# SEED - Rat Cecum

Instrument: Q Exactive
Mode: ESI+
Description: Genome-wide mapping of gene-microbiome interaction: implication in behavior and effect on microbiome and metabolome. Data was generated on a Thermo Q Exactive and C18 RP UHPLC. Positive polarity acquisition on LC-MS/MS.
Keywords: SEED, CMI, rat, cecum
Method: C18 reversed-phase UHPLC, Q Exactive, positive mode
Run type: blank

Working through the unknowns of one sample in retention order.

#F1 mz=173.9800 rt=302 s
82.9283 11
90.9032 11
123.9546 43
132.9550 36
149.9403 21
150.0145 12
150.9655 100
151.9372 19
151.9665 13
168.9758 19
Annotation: Reads as inorganic or metal-containing ion. Confidence 0.80.

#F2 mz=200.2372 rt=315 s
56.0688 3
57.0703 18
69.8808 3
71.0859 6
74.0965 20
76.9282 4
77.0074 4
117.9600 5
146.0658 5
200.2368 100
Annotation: Composition C13H30N+; not identified further. This scan alone may not settle the call. Confidence 0.96.
Annotated peaks: m/z 200.2368 C13H30N+ (precursor); m/z 74.0965 C4H12N+; m/z 71.0859 C5H11+; m/z 57.0703 C4H9+

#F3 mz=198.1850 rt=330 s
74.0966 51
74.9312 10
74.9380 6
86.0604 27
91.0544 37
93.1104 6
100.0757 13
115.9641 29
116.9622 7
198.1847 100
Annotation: Ion formula probably C12H24NO+. Confidence 0.90.
Annotated peaks: m/z 198.1847 C12H24NO+ (precursor); m/z 100.0757 C5H10NO+; m/z 91.0544 C7H7+; m/z 86.0604 C4H8NO+; m/z 74.0966 C4H12N+

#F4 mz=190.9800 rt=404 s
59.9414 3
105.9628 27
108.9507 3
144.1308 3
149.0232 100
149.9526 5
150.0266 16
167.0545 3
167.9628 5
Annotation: Reads as inorganic or metal-containing ion. Confidence 0.80.

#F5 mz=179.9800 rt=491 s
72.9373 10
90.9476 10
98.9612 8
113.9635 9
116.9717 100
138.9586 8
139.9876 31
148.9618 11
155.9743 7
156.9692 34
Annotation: Reads as inorganic or metal-containing ion. Confidence 0.80.

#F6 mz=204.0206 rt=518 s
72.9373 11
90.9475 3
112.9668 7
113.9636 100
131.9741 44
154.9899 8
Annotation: Reads as inorganic or metal-containing ion. Confidence 0.80.

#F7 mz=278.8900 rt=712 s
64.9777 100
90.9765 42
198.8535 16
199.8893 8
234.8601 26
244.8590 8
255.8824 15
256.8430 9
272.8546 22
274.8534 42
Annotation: Reads as inorganic or metal-containing ion. Confidence 0.80.

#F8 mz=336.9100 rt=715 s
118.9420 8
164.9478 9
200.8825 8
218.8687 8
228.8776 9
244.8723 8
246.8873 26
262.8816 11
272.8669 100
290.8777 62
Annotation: Reads as inorganic or metal-containing ion. Confidence 0.80.
